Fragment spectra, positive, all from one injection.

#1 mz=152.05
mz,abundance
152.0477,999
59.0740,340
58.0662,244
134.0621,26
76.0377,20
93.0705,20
Low-mass fragments fit 58.0662 C3H8N+. Observed at 21.3 min.

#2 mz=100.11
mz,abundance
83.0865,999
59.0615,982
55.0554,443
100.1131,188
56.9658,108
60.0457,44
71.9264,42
Unassigned. Observed at 24.4 min.

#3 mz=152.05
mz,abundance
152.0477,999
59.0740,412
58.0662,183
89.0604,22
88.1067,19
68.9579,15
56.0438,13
Low-mass fragments fit 89.0604 C4H9O2+, 58.0662 C3H8N+. Observed at 26.3 min.

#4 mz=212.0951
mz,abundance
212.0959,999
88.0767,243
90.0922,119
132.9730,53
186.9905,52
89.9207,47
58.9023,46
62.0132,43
Low-mass fragments fit 90.0922 C4H12NO+, 88.0767 C4H10NO+. Observed at 28.2 min.

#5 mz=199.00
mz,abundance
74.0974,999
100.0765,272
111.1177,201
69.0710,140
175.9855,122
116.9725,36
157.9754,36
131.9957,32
Likely metal adduct ion. Confidence 0.70. Observed at 31.0 min.

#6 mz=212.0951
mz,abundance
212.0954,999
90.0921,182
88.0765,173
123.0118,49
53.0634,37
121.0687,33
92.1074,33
Low-mass fragments fit 90.0921 C4H12NO+, 88.0765 C4H10NO+. Observed at 31.2 min.

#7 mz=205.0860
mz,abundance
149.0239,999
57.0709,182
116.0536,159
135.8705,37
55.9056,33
Low-mass fragments fit 57.0709 C4H9+. Observed at 33.6 min.

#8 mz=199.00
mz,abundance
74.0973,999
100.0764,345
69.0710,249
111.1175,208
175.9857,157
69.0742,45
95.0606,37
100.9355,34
Likely metal adduct ion. Confidence 0.70. Observed at 34.6 min.

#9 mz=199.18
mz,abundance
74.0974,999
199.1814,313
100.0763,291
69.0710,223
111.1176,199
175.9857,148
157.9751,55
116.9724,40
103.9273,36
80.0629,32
Low-mass fragments fit 111.1176 C8H15+, 100.0763 C5H10NO+, 74.0974 C4H12N+, 69.0710 C5H9+. Observed at 35.0 min.

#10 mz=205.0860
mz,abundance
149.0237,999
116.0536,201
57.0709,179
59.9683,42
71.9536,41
Low-mass fragments fit 57.0709 C4H9+. Observed at 40.2 min.

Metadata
Organism: Sphingomonas_sp
Instrument: Q Exactive
Preparation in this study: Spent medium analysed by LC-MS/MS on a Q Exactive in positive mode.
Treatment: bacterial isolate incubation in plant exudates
Strain: URHD0057
Method: Q Exactive, positive mode, LC-MS/MS
Material: spent medium
Project: Avena isolates exudates uptake
MassIVE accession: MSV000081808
